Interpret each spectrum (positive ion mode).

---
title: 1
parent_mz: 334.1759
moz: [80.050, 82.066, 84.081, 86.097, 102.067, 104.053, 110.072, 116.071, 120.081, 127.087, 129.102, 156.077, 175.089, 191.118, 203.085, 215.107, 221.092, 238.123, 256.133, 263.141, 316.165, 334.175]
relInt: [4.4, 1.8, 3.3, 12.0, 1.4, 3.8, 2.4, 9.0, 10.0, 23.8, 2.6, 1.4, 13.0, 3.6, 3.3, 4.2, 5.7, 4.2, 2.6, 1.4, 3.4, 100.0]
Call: [M+H]+ of C17H23N3O4; a weak lead is Ala-Pro-Phe, CC(N)C(=O)N1CCCC1C(=O)NC(Cc1ccccc1)C(=O)O or something close to it. A better scan would help confirm this. Eluted at 3.5 min.
Possible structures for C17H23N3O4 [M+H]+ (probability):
- Ala-Pro-Phe, CC(N)C(=O)N1CCCC1C(=O)NC(Cc1ccccc1)C(=O)O (0.70)
- something else (0.30)
Peak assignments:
- 80.050: C5H6N+
- 82.066: C5H8N+
- 84.081: C5H10N+
- 86.097: C5H12N+
- 102.067: C3H8N3O+
- 110.072: C5H8N3+
- 116.071: C5H10NO2+
- 127.087: C6H11N2O+
- 156.077: C6H10N3O2+ loss of C11H14O2
- 191.118: C11H15N2O+ loss of C6H9NO3
- 215.107: C14H15O2+ loss of C3H9N3O2
- 221.092: C11H13N2O3+ loss of C6H11NO
- 238.123: C16H16NO+ loss of CH8N2O3
- 256.133: C16H18NO2+ loss of CH6N2O2
- 334.175: C17H24N3O4+ (precursor)

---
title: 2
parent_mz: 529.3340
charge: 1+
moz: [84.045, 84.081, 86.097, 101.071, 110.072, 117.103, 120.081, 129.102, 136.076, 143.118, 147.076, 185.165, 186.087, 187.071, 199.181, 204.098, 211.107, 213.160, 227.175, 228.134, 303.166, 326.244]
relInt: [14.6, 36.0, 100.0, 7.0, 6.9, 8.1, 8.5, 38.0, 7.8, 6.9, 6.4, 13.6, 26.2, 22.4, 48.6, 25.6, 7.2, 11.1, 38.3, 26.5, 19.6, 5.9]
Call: Best ion formula, uncertain: C24H45N6O7+. Another ion of the same compound would help confirm this. Eluted at 3.4 min.
Peak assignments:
- 84.045: C4H6NO+
- 84.081: C5H10N+
- 86.097: C5H12N+
- 101.071: C4H9N2O+
- 110.072: C5H8N3+
- 117.103: C5H13N2O+
- 136.076: C8H10NO+
- 143.118: C7H15N2O+
- 147.076: C5H11N2O3+
- 185.165: C10H21N2O+
- 186.087: C7H12N3O3+
- 187.071: C7H11N2O4+
- 199.181: C11H23N2O+
- 204.098: C7H14N3O4+
- 211.107: C10H15N2O3+
- 213.160: C11H21N2O2+
- 227.175: C12H23N2O2+
- 228.134: C10H18N3O3+
- 303.166: C12H23N4O5+
- 326.244: C17H32N3O3+

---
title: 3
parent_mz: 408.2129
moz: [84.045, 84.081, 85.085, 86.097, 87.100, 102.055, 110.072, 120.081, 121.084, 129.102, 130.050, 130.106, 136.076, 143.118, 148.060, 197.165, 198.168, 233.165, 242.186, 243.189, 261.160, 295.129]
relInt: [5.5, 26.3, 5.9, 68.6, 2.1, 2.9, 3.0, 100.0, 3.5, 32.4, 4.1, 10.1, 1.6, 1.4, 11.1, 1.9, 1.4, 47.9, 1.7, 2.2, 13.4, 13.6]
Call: C20H30N3O6+; most likely C20H29N3O6 as [M+H]+. No structure assigned. Class: Polypeptides. Eluted at 3.5 min.
Possible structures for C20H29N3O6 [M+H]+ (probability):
- Leu-Phe-Glu, CC(C)CC(N)C(=O)NC(Cc1ccccc1)C(=O)NC(CCC(=O)O)C(=O)O (0.28)
- Ile-Phe-Glu, CCC(C)C(N)C(=O)NC(Cc1ccccc1)C(=O)NC(CCC(=O)O)C(=O)O (0.17)
- something else (0.55)
Peak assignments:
- 84.045: C4H6NO+
- 84.081: C5H10N+
- 86.097: C5H12N+
- 130.050: C5H8NO3+
- 148.060: C5H10NO4+
- 233.165: C14H21N2O+ loss of C6H9NO5
- 261.160: C15H21N2O2+ loss of C5H9NO4
- 295.129: C14H19N2O5+ loss of C6H11NO

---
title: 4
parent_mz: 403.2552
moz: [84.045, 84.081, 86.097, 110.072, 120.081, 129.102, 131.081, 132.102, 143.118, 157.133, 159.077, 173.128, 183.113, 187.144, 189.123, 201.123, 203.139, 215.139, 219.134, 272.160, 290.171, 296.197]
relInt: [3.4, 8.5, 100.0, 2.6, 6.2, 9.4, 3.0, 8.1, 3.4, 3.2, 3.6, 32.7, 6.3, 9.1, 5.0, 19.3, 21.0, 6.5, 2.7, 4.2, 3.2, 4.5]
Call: Best ion formula, uncertain: C18H35N4O6+. Eluted at 3.6 min.
Peak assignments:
- 84.081: C5H10N+
- 86.097: C5H12N+
- 132.102: C6H14NO2+
- 173.128: C8H17N2O2+
- 183.113: C9H15N2O2+
- 187.144: C9H19N2O2+
- 189.123: C8H17N2O3+
- 201.123: C9H17N2O3+
- 203.139: C9H19N2O3+
- 215.139: C10H19N2O3+ loss of C8H16N2O3
- 272.160: C12H22N3O4+ loss of C6H13NO2
- 296.197: C15H26N3O3+ loss of C3H9NO3

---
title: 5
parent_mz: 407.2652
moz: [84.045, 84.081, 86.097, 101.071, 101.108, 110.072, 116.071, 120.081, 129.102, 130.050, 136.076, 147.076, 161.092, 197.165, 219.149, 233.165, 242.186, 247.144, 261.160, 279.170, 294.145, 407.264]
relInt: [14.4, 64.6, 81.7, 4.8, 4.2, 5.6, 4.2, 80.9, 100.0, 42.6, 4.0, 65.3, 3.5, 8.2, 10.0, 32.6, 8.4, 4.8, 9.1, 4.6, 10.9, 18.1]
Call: [M+H]+ of C21H34N4O4; a weak lead is Lys-Leu-Phe, CC(C)CC(NC(=O)C(N)CCCCN)C(=O)NC(Cc1ccccc1)C(=O)O or something close to it. Class: Polypeptides. Eluted at 3.3 min.
Possible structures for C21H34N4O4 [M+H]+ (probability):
- Lys-Leu-Phe, CC(C)CC(NC(=O)C(N)CCCCN)C(=O)NC(Cc1ccccc1)C(=O)O (0.20)
- something else (0.80)
Peak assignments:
- 84.045: C4H6NO+
- 84.081: C5H10N+
- 86.097: C5H12N+
- 101.071: C4H9N2O+
- 101.108: C5H13N2+
- 110.072: C5H8N3+
- 116.071: C5H10NO2+
- 130.050: C5H8NO3+
- 147.076: C5H11N2O3+
- 197.165: C11H21N2O+
- 219.149: C13H19N2O+ loss of C8H16N2O3
- 233.165: C14H21N2O+ loss of C7H14N2O3
- 242.186: C12H24N3O2+ loss of C9H11NO2
- 247.144: C14H19N2O2+ loss of C7H16N2O2
- 261.160: C15H21N2O2+ loss of C6H14N2O2
- 279.170: C15H23N2O3+ loss of C6H12N2O
- 294.145: C14H20N3O4+ loss of C7H15N
- 407.264: C21H35N4O4+ (precursor)

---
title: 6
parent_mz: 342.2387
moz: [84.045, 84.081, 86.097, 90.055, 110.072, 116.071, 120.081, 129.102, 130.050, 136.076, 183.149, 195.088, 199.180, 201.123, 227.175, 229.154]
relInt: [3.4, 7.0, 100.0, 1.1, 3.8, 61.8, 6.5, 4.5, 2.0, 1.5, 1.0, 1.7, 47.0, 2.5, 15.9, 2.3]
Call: [M+H]+ of C17H31N3O4; a weak lead is Ile-Ile-Pro, CCC(C)C(N)C(=O)NC(C(=O)N1CCCC1C(=O)O)C(C)CC or something close to it. Class: Carboxylic acids and derivatives. Eluted at 3.4 min.
Possible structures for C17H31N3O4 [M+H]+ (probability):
- Ile-Ile-Pro, CCC(C)C(N)C(=O)NC(C(=O)N1CCCC1C(=O)O)C(C)CC (0.25)
- Ile-Leu-Pro, CCC(C)C(N)C(=O)NC(CC(C)C)C(=O)N1CCCC1C(=O)O (0.08)
- Leu-Ile-Pro, CCC(C)C(NC(=O)C(N)CC(C)C)C(=O)N1CCCC1C(=O)O (0.05)
- Leu-Leu-Pro, CC(C)CC(N)C(=O)NC(CC(C)C)C(=O)N1CCCC1C(=O)O (0.05)
- something else (0.57)
Peak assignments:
- 84.081: C5H10N+
- 86.097: C5H12N+
- 116.071: C5H10NO2+
- 199.180: C11H23N2O+ loss of C6H9NO3
- 227.175: C12H23N2O2+ loss of C5H9NO2

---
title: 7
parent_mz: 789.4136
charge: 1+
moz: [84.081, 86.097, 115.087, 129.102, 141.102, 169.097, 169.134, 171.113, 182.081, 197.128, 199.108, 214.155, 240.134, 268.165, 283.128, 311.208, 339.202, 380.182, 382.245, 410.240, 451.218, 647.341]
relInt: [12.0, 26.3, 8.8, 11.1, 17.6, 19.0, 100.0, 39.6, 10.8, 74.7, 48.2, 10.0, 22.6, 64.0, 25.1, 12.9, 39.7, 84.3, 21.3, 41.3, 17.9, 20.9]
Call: Fragments with one fitting formula: 171.113 C8H15N2O2+, 169.134 C9H17N2O+, 169.097 C8H13N2O2+, 141.102 C7H13N2O+, 115.087 C5H11N2O+, 86.097 C5H12N+, 84.081 C5H10N+. Commonly read as 86.097 (leucine or isoleucine immonium), though other structures fit. Eluted at 3.7 min.

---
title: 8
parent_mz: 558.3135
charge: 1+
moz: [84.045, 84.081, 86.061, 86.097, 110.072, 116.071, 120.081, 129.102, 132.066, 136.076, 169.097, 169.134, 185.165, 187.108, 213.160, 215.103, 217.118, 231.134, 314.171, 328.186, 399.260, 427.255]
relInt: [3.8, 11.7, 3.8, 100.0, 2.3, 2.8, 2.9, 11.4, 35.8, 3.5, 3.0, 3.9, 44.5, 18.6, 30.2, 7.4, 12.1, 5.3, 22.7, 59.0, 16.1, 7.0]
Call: Fragments with one fitting formula: 132.066 C5H10NO3+, 86.097 C5H12N+, 84.081 C5H10N+. Commonly read as 86.097 (leucine or isoleucine immonium), though other structures fit. Eluted at 3.4 min.

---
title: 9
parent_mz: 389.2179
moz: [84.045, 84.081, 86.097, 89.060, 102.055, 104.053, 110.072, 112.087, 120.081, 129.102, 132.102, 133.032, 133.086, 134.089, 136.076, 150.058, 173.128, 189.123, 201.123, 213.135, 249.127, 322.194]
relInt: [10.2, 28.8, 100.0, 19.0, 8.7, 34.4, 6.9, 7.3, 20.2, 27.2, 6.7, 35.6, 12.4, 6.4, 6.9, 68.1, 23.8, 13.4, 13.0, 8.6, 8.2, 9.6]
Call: Fragments with one fitting formula: 173.128 C8H17N2O2+, 136.076 C8H10NO+, 133.086 C6H13O3+, 132.102 C6H14NO2+, 112.087 C5H10N3+, 110.072 C5H8N3+, 102.055 C4H8NO2+, 89.060 C4H9O2+, 86.097 C5H12N+, 84.081 C5H10N+, 84.045 C4H6NO+. Commonly read as 89.060 (polyethylene glycol unit), 86.097 (leucine or isoleucine immonium), 84.081 (lysine or pipecolate immonium), though other structures fit. Eluted at 3.6 min.

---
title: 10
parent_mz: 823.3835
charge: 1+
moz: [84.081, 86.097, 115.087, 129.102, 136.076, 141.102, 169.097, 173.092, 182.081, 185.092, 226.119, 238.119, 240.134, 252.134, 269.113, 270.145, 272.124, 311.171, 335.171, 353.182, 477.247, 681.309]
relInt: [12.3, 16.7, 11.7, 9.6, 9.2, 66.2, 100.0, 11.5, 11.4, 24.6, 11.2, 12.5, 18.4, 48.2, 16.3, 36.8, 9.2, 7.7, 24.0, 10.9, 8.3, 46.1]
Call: Fragments with one fitting formula: 173.092 C7H13N2O3+, 169.097 C8H13N2O2+, 141.102 C7H13N2O+, 136.076 C8H10NO+, 115.087 C5H11N2O+, 86.097 C5H12N+. Commonly read as 86.097 (leucine or isoleucine immonium), though other structures fit. Eluted at 3.4 min.

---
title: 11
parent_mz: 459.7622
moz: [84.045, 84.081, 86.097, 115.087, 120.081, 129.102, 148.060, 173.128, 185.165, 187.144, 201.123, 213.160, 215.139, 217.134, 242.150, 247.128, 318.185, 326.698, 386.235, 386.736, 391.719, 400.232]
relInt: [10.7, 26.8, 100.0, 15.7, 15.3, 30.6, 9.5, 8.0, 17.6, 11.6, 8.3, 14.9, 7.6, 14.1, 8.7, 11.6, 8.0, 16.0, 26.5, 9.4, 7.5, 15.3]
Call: Fragments with one fitting formula: 173.128 C8H17N2O2+, 148.060 C5H10NO4+, 115.087 C5H11N2O+, 86.097 C5H12N+, 84.081 C5H10N+, 84.045 C4H6NO+. Commonly read as 86.097 (leucine or isoleucine immonium), 84.081 (lysine or pipecolate immonium), though other structures fit. Eluted at 3.2 min.

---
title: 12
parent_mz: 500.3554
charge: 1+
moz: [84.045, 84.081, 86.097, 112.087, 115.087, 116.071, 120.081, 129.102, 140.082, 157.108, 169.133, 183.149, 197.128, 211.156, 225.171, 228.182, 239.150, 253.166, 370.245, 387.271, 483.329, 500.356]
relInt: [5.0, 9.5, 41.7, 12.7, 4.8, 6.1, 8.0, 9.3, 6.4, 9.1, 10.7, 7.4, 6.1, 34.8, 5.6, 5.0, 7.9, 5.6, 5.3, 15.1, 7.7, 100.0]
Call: Fragments with one fitting formula: 169.133 C9H17N2O+, 157.108 C6H13N4O+, 140.082 C6H10N3O+, 116.071 C5H10NO2+, 115.087 C5H11N2O+, 112.087 C5H10N3+, 86.097 C5H12N+, 84.081 C5H10N+, 84.045 C4H6NO+. Commonly read as 86.097 (leucine or isoleucine immonium), 84.081 (lysine or pipecolate immonium), though other structures fit. Eluted at 3.7 min.

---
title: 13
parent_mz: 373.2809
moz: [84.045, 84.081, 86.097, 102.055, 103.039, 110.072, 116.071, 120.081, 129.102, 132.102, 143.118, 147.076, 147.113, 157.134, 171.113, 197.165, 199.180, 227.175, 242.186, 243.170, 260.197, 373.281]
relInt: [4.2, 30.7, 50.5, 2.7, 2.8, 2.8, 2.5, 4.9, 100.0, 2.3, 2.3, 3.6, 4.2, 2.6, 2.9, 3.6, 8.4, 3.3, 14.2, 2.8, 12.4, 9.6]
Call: [M+H]+ of C18H36N4O4; a weak lead is Lys-Ile-Leu, CCC(C)C(NC(=O)C(N)CCCCN)C(=O)NC(CC(C)C)C(=O)O or something close to it. Class: Polypeptides. Eluted at 3.3 min.
Peak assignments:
- 84.045: C4H6NO+
- 84.081: C5H10N+
- 86.097: C5H12N+
- 147.113: C6H15N2O2+
- 199.180: C11H23N2O+ loss of C7H14N2O3
- 242.186: C12H24N3O2+ loss of C6H13NO2
- 260.197: C12H26N3O3+ loss of C6H11NO
- 373.281: C18H37N4O4+ (precursor)

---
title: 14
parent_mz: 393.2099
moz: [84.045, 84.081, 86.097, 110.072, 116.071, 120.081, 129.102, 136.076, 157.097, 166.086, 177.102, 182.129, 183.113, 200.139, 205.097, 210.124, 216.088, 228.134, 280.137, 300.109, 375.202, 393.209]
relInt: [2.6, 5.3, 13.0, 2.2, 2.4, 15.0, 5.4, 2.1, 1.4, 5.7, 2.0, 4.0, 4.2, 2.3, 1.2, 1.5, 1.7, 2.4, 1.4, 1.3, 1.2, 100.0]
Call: Fragments with one fitting formula: 157.097 C7H13N2O2+, 136.076 C8H10NO+, 116.071 C5H10NO2+, 110.072 C5H8N3+, 86.097 C5H12N+, 84.081 C5H10N+, 84.045 C4H6NO+. Commonly read as 86.097 (leucine or isoleucine immonium), 84.081 (lysine or pipecolate immonium), 84.045 (glutamate or glutamine fragment), though other structures fit. Eluted at 3.5 min.

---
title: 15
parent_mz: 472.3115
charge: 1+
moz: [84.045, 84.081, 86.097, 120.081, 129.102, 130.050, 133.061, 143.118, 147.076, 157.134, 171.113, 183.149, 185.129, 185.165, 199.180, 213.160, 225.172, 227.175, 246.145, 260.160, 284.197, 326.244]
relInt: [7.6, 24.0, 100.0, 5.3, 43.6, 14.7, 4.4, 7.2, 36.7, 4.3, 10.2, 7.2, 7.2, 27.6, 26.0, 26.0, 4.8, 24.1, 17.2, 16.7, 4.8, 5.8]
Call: C22H42N5O6+; most likely C22H41N5O6 as [M+H]+. No structure assigned. Eluted at 3.6 min.
Peak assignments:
- 84.045: C4H6NO+
- 84.081: C5H10N+
- 86.097: C5H12N+
- 130.050: C5H8NO3+
- 133.061: C4H9N2O3+
- 143.118: C7H15N2O+
- 147.076: C5H11N2O3+
- 157.134: C8H17N2O+
- 171.113: C8H15N2O2+
- 183.149: C10H19N2O+
- 185.129: C9H17N2O2+
- 185.165: C10H21N2O+
- 199.180: C11H23N2O+
- 213.160: C11H21N2O2+
- 225.172: C11H21N4O+
- 227.175: C12H23N2O2+
- 246.145: C10H20N3O4+
- 260.160: C11H22N3O4+
- 284.197: C14H26N3O3+ loss of C8H16N2O3
- 326.244: C17H32N3O3+ loss of C5H10N2O3

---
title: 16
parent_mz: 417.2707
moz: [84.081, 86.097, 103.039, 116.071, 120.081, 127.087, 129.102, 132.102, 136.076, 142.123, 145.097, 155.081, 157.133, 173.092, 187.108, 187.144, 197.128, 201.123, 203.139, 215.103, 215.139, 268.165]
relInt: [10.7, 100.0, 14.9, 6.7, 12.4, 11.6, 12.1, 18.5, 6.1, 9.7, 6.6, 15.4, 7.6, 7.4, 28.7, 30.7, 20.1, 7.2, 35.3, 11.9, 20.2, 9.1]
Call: C19H37N4O6+; most likely C19H36N4O6 as [M+H]+. No structure assigned. Eluted at 3.7 min.
Peak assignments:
- 84.081: C5H10N+
- 86.097: C5H12N+
- 103.039: C4H7O3+
- 116.071: C5H10NO2+
- 127.087: C6H11N2O+
- 132.102: C6H14NO2+
- 136.076: C8H10NO+
- 142.123: C8H16NO+
- 145.097: C6H13N2O2+
- 155.081: C7H11N2O2+
- 157.133: C8H17N2O+
- 173.092: C7H13N2O3+
- 187.108: C8H15N2O3+
- 187.144: C9H19N2O2+
- 197.128: C10H17N2O2+
- 201.123: C9H17N2O3+
- 203.139: C9H19N2O3+
- 215.103: C9H15N2O4+
- 215.139: C10H19N2O3+
- 268.165: C13H22N3O3+ loss of C6H15NO3

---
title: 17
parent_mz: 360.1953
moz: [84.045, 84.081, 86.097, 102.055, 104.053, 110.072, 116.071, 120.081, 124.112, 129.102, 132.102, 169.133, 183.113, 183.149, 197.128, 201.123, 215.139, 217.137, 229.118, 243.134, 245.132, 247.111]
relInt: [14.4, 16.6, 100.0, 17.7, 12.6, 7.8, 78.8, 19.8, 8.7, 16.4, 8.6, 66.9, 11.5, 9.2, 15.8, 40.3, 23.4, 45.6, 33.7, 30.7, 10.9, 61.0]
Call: Best ion formula, uncertain: C16H30N3O4S+. Class: Carboxylic acids and derivatives. Eluted at 3.4 min.
Possible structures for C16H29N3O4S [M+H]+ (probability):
- Leu-Met-Pro, CSCCC(NC(=O)C(N)CC(C)C)C(=O)N1CCCC1C(=O)O (0.14)
- Ile-Met-Pro, CCC(C)C(N)C(=O)NC(CCSC)C(=O)N1CCCC1C(=O)O (0.09)
- Met-Leu-Pro, CSCCC(N)C(=O)NC(CC(C)C)C(=O)N1CCCC1C(=O)O (0.05)
- Met-Ile-Pro, CCC(C)C(NC(=O)C(N)CCSC)C(=O)N1CCCC1C(=O)O (0.05)
- something else (0.67)
Peak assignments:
- 84.045: C4H6NO+
- 84.081: C5H10N+
- 86.097: C5H12N+
- 102.055: C4H8NO2+
- 104.053: C4H10NS+
- 110.072: C5H8N3+
- 116.071: C5H10NO2+
- 124.112: C8H14N+
- 132.102: C6H14NO2+
- 169.133: C9H17N2O+ loss of C7H13NO3S
- 183.113: C9H15N2O2+ loss of C7H15NO2S
- 183.149: C10H19N2O+ loss of C6H11NO3S
- 197.128: C10H17N2O2+ loss of C6H13NO2S
- 201.123: C9H17N2O3+ loss of C7H13NOS
- 215.139: C10H19N2O3+ loss of C6H11NOS
- 217.137: C10H21N2OS+ loss of C6H9NO3
- 229.118: C10H17N2O4+ loss of C6H13NS
- 243.134: C11H19N2O4+ loss of C5H11NS
- 245.132: C11H21N2O2S+ loss of C5H9NO2
- 247.111: C10H19N2O3S+ loss of C6H11NO

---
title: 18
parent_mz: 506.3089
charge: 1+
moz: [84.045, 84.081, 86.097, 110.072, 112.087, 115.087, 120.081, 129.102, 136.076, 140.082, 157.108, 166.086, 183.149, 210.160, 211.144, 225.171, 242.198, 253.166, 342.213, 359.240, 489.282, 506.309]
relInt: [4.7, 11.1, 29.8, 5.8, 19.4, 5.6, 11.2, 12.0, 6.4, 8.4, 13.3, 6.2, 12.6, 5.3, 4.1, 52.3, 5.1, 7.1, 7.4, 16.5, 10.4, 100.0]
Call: Fragments with one fitting formula: 157.108 C6H13N4O+, 140.082 C6H10N3O+, 136.076 C8H10NO+, 115.087 C5H11N2O+, 112.087 C5H10N3+, 110.072 C5H8N3+, 86.097 C5H12N+, 84.081 C5H10N+, 84.045 C4H6NO+. Commonly read as 86.097 (leucine or isoleucine immonium), 84.081 (lysine or pipecolate immonium), though other structures fit. Ranked ion formulas (unconfirmed): C24H40N7O5+ (score 0.09, explains 100%). Eluted at 3.7 min.

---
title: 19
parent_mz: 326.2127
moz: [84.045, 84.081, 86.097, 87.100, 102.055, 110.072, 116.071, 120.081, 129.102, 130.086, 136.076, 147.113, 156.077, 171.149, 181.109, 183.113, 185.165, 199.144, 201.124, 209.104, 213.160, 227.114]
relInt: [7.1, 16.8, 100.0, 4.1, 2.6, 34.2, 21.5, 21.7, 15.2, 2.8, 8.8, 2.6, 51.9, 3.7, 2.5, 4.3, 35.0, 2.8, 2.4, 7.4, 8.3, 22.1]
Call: Fragments with one fitting formula: 136.076 C8H10NO+, 116.071 C5H10NO2+, 110.072 C5H8N3+, 86.097 C5H12N+, 84.081 C5H10N+, 84.045 C4H6NO+. Commonly read as 110.072 (histidine immonium), 86.097 (leucine or isoleucine immonium), 84.081 (lysine or pipecolate immonium), though other structures fit. Eluted at 3.5 min.

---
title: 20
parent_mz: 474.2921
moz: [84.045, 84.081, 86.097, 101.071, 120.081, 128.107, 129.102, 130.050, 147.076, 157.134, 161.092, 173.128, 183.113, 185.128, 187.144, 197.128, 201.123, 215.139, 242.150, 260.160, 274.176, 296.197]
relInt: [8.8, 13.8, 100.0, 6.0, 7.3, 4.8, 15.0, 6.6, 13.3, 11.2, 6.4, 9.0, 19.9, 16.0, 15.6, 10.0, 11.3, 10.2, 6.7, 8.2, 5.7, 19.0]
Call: C21H40N5O7+; most likely C21H39N5O7 as [M+H]+. No structure assigned. Eluted at 3.4 min.
Peak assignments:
- 84.045: C4H6NO+
- 84.081: C5H10N+
- 86.097: C5H12N+
- 101.071: C4H9N2O+
- 128.107: C7H14NO+
- 130.050: C5H8NO3+
- 147.076: C5H11N2O3+
- 157.134: C8H17N2O+
- 161.092: C6H13N2O3+
- 173.128: C8H17N2O2+
- 183.113: C9H15N2O2+
- 185.128: C9H17N2O2+
- 187.144: C9H19N2O2+
- 197.128: C10H17N2O2+
- 201.123: C9H17N2O3+
- 215.139: C10H19N2O3+
- 242.150: C11H20N3O3+
- 260.160: C11H22N3O4+
- 274.176: C12H24N3O4+
- 296.197: C15H26N3O3+ loss of C6H14N2O4

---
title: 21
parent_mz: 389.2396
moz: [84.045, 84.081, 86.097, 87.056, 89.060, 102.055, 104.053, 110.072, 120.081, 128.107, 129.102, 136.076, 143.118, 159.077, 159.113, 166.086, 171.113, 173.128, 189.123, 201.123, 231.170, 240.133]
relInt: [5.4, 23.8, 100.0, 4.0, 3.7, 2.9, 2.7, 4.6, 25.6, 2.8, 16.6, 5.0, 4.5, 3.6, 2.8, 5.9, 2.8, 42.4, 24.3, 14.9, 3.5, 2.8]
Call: C17H33N4O6+; most likely C17H32N4O6 as [M+H]+. No structure assigned. Class: Polypeptides. Eluted at 3.4 min.
Peak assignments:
- 84.045: C4H6NO+
- 84.081: C5H10N+
- 86.097: C5H12N+
- 110.072: C5H8N3+
- 136.076: C8H10NO+
- 143.118: C7H15N2O+
- 166.086: C9H12NO2+
- 173.128: C8H17N2O2+
- 189.123: C8H17N2O3+
- 201.123: C9H17N2O3+ loss of C8H16N2O3

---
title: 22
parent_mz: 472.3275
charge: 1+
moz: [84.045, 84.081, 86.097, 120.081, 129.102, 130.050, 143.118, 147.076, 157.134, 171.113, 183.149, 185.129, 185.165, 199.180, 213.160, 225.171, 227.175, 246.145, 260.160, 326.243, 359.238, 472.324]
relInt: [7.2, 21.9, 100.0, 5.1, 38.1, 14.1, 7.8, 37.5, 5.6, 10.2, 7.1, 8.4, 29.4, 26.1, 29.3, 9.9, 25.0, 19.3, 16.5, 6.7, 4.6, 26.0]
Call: Best ion formula, uncertain: C25H46NO7+. The call may need more than this one scan. Eluted at 3.6 min.

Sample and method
Species named by the depositors: Lingulodinium
Acquired on: Q Exactive
Preparation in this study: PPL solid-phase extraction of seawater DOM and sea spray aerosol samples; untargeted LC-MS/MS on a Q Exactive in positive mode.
Setting: coastal pier, red tide bloom
Material: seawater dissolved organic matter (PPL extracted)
Method: positive mode
Project: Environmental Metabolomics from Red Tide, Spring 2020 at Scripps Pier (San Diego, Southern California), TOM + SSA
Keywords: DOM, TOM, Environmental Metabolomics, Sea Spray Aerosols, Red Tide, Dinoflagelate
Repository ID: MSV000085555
